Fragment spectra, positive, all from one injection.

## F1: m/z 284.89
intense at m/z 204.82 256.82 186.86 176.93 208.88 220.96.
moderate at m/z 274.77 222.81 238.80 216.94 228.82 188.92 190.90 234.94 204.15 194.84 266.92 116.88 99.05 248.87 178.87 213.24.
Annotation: Likely inorganic or metal-containing ion. Retention time: 5.3 min.

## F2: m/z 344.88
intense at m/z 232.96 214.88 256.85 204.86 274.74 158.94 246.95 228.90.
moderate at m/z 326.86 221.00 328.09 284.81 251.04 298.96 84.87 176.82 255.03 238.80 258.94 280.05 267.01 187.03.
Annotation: Likely inorganic or metal-containing ion. Retention time: 5.3 min.

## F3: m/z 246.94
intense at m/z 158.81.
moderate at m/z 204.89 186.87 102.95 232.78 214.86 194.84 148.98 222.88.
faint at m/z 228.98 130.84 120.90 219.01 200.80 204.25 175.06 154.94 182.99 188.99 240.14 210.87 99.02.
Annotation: Likely inorganic or metal-containing ion. Retention time: 5.3 min.

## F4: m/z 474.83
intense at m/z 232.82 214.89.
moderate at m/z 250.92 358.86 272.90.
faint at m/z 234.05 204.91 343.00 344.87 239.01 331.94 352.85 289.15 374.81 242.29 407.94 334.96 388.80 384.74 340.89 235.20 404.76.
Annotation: Likely inorganic or metal-containing ion. Retention time: 5.3 min.

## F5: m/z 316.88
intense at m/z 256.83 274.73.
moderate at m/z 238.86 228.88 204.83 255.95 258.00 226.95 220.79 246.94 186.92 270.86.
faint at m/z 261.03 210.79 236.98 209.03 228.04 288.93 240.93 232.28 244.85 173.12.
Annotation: Likely inorganic or metal-containing ion. Retention time: 5.3 min.

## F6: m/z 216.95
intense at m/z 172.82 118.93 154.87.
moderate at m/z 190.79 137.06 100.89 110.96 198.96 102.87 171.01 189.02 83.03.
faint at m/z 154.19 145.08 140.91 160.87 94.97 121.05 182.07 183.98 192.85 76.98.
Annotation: Likely inorganic or metal-containing ion. Retention time: 5.3 min.

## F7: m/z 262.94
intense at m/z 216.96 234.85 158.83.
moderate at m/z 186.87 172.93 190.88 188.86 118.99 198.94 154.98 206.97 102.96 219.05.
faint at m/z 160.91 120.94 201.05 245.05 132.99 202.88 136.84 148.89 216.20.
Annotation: Likely inorganic or metal-containing ion. Retention time: 5.3 min.

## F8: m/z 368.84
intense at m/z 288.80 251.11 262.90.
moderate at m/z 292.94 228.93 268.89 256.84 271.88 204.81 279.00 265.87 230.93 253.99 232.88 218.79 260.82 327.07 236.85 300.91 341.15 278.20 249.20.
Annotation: Likely inorganic or metal-containing ion. Retention time: 5.4 min.

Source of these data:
Source given for the study: grassland soil
Mass spectrometer: Orbitrap Fusion
Study design: Water extract of grassland soil from a prairie biological station was analysed by LC-MS as a tutorial dataset.
Preparation in this study: Soil extracted with water; analysed by LC-MS on an Orbitrap Fusion.
Method: Orbitrap Fusion
Setting: prairie grassland
Material: soil
Extract: water
Data set: Konza Prairie soil LCMS analysis
